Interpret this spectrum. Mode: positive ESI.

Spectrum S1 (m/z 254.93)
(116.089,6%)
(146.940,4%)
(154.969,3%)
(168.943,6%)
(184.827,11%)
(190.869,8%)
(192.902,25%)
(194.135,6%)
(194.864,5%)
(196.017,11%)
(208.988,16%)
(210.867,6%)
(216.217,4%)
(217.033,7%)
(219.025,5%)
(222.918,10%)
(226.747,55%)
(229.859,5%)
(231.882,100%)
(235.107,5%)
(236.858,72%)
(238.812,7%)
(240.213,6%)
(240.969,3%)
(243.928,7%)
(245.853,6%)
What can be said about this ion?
Reads as inorganic or metal-containing ion. Confidence 0.65. tR 88 s.

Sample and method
Organism or sample type: Okeania hirsuta
Dataset: Cyanobacteria, Okeania hirsuta
